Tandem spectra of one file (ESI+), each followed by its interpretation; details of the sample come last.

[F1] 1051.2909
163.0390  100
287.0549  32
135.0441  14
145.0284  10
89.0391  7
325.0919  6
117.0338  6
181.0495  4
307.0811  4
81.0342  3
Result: Ion formula probably C47H55O27+. (p = 0.76). Energy setting: 27.5.
Peak formulas, by exact mass: 89.0391 C7H5+; 117.0338 C8H5O+; 135.0441 C8H7O2+; 145.0284 C9H5O2+; 163.0390 C9H7O3+; 181.0495 C9H9O4+; 287.0549 C15H11O6+; 307.0811 C15H15O7+; 325.0919 C15H17O8+

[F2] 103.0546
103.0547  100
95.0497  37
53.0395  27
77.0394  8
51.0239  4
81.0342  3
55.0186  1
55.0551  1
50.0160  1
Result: Composition C8H7+; not identified further. (p = 1.00). Energy setting: 27.5.
Peak formulas, by exact mass: 51.0239 C4H3+ loss of C4H4; 53.0395 C4H5+ loss of C4H2; 77.0394 C6H5+ loss of C2H2; 103.0547 C8H7+ precursor

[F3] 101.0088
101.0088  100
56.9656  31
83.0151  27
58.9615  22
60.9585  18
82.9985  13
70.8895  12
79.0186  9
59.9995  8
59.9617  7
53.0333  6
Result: Precursor loses H2O to 82.9985, C3H6 to 58.9615. Formula: undetermined. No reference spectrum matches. Energy setting: 27.5.

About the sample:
Study organism: Raphanus sativus
MS platform: Q Exactive
Dataset: Reference metabolome of Raphanus sativus, several tissues, redundant spectra removed
